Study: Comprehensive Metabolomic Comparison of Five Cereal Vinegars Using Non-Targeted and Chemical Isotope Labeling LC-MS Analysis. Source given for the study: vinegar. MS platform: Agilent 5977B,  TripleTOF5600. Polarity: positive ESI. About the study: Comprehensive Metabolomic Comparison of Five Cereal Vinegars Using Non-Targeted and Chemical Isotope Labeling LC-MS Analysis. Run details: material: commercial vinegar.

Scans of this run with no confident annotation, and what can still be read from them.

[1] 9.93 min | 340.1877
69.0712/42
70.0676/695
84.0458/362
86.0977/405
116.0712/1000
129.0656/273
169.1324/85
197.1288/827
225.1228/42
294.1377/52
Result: Tentative composition C16H26N3O5+. The call may need more than this one scan.

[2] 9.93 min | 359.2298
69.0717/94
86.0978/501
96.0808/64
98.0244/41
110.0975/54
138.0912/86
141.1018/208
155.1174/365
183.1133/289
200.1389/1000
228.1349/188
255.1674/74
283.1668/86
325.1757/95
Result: Fragment formulas: 200.1389 C9H18N3O2+, 183.1133 C9H15N2O2+, 155.1174 C8H15N2O+, 141.1018 C7H13N2O+. Tentatively Asn-Leu-Ile, CCC(C)C(NC(=O)C(CC(C)C)NC(=O)C(N)CC(N)=O)C(=O)O or a related isomer (C16H30N4O5, [M+H]+).

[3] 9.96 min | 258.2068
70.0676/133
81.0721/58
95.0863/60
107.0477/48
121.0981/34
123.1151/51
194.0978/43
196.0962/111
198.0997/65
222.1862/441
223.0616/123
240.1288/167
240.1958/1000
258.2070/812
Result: Mass differences fit H2O to 240.1958, 2 H2O to 222.1862. Likely formula C14H27NO3 ([M+H]+, ion C14H28NO3+). This scan alone may not settle the call.

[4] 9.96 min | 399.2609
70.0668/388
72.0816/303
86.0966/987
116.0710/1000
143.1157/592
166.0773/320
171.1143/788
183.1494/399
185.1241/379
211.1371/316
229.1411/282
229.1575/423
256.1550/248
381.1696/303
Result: Main product ions: 171.1143 C8H15N2O2+, 116.0710 C5H10NO2+, 86.0966 C5H12N+. Tentative composition C19H35N4O5+.

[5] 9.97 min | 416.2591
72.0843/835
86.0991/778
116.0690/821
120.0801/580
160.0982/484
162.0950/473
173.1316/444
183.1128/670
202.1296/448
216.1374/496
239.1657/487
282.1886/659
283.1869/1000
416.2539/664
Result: Likely formula C19H34N4O6 ([M+H]+, ion C19H35N4O6+). The selected precursor is its M+1 isotope peak.

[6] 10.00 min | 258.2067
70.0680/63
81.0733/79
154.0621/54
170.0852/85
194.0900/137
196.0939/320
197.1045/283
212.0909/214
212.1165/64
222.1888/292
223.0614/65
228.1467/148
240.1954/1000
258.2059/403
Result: Likely formula C14H27NO3 ([M+H]+, ion C14H28NO3+).

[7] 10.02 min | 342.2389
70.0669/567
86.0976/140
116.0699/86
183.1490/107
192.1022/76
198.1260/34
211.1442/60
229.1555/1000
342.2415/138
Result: Fragment formulas: 229.1555 C11H21N2O3+, 211.1442 C11H19N2O2+, 183.1490 C10H19N2O+, 116.0699 C5H10NO2+, 86.0976 C5H12N+. Likely formula C17H31N3O4 ([M+H]+, ion C17H32N3O4+).
Candidates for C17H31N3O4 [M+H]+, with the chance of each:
diprotin A, CCC(C)C(N)C(=O)N1CCCC1C(=O)NC(C(=O)O)C(C)CC (0.13)
Ile-Leu-Pro, CCC(C)C(N)C(=O)NC(CC(C)C)C(=O)N1CCCC1C(=O)O (0.05)
Ile-Ile-Pro, CCC(C)C(N)C(=O)NC(C(=O)N1CCCC1C(=O)O)C(C)CC (0.04)
none of these (0.78)

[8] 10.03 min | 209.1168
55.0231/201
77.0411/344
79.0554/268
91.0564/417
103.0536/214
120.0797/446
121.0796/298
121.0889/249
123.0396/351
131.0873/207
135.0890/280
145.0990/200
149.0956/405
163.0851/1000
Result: Mass differences fit C2H4O2 to 149.0956. Small ions: 79.0554 C6H7+. Formula: undetermined. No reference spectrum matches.

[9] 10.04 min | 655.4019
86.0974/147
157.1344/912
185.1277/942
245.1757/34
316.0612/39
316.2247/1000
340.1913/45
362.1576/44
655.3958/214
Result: Small ions: 157.1344 C8H17N2O+, 86.0974 C5H12N+. Formula: undetermined. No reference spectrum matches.

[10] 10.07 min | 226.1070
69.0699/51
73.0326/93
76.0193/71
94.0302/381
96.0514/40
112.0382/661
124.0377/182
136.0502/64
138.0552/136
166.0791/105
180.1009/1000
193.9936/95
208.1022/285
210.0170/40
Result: Tentative composition C11H16NO4+. The call may need more than this one scan.

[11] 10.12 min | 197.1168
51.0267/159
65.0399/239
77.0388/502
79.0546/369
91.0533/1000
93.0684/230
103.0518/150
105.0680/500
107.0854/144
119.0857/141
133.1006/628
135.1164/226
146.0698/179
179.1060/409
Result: Mass differences fit H2O to 179.1060, CH2O2 + H2O to 133.1006. Small ions: 135.1164 C10H15+, 119.0857 C9H11+, 107.0854 C8H11+, 79.0546 C6H7+, 77.0388 C6H5+. Formula: undetermined. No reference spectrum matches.

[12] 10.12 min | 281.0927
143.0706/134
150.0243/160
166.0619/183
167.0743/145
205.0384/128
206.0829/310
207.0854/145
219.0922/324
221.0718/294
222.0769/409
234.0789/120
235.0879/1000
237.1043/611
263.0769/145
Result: Mass differences fit CO2 to 237.1043, CH2O2 to 235.0879, C2H4O2 to 221.0718. Formula: undetermined. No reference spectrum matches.

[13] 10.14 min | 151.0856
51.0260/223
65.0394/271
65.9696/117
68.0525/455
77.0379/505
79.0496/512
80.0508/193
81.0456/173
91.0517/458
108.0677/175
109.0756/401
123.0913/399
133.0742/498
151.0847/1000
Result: Mass differences fit CO to 123.0913, C2H2O to 109.0756. Small ions: 123.0913 C7H11N2+, 109.0756 C6H9N2+, 81.0456 C4H5N2+, 65.0394 C5H5+. Formula: undetermined. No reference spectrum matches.

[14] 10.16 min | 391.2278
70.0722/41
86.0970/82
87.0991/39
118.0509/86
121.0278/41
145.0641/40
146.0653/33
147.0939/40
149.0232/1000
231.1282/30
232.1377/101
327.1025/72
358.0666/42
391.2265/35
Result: Small ions: 118.0509 C4H8NO3+, 86.0970 C5H12N+. Formula: undetermined. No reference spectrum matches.

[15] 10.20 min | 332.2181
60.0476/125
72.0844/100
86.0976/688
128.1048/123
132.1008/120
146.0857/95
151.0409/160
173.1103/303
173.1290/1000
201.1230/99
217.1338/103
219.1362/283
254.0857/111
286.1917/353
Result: Tentative composition C15H30N3O5+.
Candidates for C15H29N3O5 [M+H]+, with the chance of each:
Ser-Leu-Leu, CC(C)CC(NC(=O)C(CC(C)C)NC(=O)C(N)CO)C(=O)O (0.13)
Ser-Ile-Ile, CCC(C)C(NC(=O)C(NC(=O)C(N)CO)C(C)CC)C(=O)O (0.07)
Leu-Ser-Ile, CCC(C)C(NC(=O)C(CO)NC(=O)C(N)CC(C)C)C(=O)O (0.06)
Leu-Ser-Leu, CC(C)CC(N)C(=O)NC(CO)C(=O)NC(CC(C)C)C(=O)O (0.05)
Ser-Ile-Leu, CCC(C)C(NC(=O)C(N)CO)C(=O)NC(CC(C)C)C(=O)O (0.05)
none of these (0.64)

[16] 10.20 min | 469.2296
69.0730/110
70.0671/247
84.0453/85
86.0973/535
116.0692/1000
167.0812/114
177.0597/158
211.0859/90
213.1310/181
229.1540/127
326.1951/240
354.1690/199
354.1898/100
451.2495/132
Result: Tentative composition C21H33N4O8+.

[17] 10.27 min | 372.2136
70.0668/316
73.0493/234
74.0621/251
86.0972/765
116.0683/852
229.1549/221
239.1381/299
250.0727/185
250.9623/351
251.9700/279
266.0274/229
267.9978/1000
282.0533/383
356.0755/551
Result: Tentative composition C17H30N3O6+. This scan alone may not settle the call. Much of the strong signal is not assigned to this ion.

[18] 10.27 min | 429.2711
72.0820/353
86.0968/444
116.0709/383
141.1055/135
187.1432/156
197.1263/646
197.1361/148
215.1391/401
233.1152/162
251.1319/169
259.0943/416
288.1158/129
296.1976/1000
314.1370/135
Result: Tentative composition C20H37N4O6+.

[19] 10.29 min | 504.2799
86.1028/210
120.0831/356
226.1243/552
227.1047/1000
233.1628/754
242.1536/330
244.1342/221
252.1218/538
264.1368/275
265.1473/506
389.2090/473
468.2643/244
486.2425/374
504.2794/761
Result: Tentative composition C25H38N5O6+. This scan alone may not settle the call.

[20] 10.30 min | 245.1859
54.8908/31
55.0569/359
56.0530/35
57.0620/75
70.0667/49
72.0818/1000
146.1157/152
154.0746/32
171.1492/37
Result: Tentative composition C12H25N2O3+. The call may need more than this one scan.

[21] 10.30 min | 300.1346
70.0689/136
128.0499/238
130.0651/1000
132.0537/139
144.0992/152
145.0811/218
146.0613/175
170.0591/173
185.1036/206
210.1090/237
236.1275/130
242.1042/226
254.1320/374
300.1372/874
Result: Small ions: 130.0651 C9H8N+, 128.0499 C9H6N+. Possible markers: 130.0651 (indole methylene). Formula: undetermined. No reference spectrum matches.

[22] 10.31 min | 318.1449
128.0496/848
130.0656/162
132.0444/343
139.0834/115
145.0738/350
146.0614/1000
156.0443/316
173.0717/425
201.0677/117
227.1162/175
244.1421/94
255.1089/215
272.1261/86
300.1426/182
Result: Likely formula C16H19N3O4 ([M+H]+, ion C16H20N3O4+).

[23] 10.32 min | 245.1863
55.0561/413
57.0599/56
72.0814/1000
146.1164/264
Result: Tentative composition C12H25N2O3+. The call may need more than this one scan.

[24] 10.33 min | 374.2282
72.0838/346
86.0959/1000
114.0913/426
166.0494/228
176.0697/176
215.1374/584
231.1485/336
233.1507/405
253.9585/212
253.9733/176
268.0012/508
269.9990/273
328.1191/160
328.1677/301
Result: Tentative composition C17H32N3O6+.

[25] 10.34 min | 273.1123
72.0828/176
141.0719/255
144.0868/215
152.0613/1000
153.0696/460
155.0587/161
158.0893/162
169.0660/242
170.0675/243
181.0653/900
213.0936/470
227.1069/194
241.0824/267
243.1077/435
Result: Mass differences fit CH2O2 to 227.1069, C5H8O4 to 141.0719. Likely formula C16H16O4 ([M+H]+, ion C16H17O4+).

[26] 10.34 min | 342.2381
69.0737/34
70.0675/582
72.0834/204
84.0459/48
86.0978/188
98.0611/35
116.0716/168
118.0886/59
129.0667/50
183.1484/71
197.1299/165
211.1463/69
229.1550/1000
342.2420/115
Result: Likely formula C17H31N3O4 ([M+H]+, ion C17H32N3O4+). This scan alone may not settle the call.
Candidates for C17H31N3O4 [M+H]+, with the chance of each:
diprotin A, CCC(C)C(N)C(=O)N1CCCC1C(=O)NC(C(=O)O)C(C)CC (0.17)
none of these (0.83)

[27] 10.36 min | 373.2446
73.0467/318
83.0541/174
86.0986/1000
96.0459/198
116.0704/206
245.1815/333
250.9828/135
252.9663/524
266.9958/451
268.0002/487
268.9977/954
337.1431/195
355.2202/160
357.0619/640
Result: Tentative composition C17H33N4O5+. This ion alone may not settle the call. Much of the strong signal is not assigned to this ion.

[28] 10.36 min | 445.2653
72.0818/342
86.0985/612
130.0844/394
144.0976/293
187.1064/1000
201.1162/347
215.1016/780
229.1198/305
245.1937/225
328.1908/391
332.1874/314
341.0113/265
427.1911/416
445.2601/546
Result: Small ions: 72.0818 C4H10N+. Formula: undetermined. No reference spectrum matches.

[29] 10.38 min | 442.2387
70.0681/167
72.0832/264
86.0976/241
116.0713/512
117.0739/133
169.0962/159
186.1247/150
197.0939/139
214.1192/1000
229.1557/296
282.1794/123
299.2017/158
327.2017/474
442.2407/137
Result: Tentative composition C20H33N4O7+. The selected precursor is its M+1 isotope peak.
